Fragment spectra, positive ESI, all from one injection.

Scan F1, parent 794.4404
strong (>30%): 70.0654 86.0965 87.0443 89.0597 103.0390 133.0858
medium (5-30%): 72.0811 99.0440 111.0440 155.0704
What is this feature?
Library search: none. Formula: undetermined. By mass alone: 103.0390 C4H7O3+, 89.0597 C4H9O2+, 87.0443 C4H7O2+, 86.0965 C5H12N+, 72.0811 C4H10N+, 70.0654 C4H8N+. Commonly read as 89.0597 (polyethylene glycol unit), 86.0965 (leucine or isoleucine immonium), 70.0654 (proline immonium), though other structures fit. RT 166 s.

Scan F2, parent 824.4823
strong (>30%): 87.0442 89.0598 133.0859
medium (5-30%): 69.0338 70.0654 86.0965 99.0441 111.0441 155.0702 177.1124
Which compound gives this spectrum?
Best ion formula, uncertain: C36H74NO19+. Estimated probability 0.59. RT 166 s.
Peak assignments: 69.0338 C4H5O+ | 87.0442 C4H7O2+ | 89.0598 C4H9O2+ | 99.0441 C5H7O2+ | 111.0441 C6H7O2+ | 133.0859 C6H13O3+ | 155.0702 C8H11O3+ | 177.1124 C8H17O4+
Ranked candidates for C36H70O19 [M+NH4]+: OCCOCCOCCOCCOCCOCCOCCOCCOC1COC2C(OCCOCCOCCOCCOCCOCCOCCO)COC12 (in silico) (0.09) | OCCOCCOCCOCCOCCOCCOCCOCCOCCOC1COC2C(OCCOCCOCCOCCOCCOCCO)COC12 (in silico) (0.03) | something else (0.88)

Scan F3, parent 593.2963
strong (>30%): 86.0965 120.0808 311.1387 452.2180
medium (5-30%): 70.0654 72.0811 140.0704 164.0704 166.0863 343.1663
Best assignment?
C32H41N4O7+; most likely C32H40N4O7 as [M+H]+. No structure assigned. Likely class: Tetrapyrroles and derivatives. This scan alone may not settle the call. Estimated probability 0.81. RT 167 s.
Peak assignments: 70.0654 C4H8N+ | 72.0811 C4H10N+ | 86.0965 C5H12N+ | 120.0808 C8H10N+ | 140.0704 C7H10NO2+ | 164.0704 C9H10NO2+ | 166.0863 C9H12NO2+ | 311.1387 C18H19N2O3+ | 343.1663 C19H23N2O4+ | 452.2180 C25H30N3O5+

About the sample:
Sample origin: Mus musculus
Instrument: Q Exactive
Study design: Untargeted metabolomics of mice exposed to sleep disruption.
Preparation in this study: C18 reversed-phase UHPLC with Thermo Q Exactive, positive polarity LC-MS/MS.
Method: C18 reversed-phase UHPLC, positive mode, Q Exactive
Strain: C57BL/6N
Treatment: sleep disruption (group not specified)
Project: ONR MouseStudy
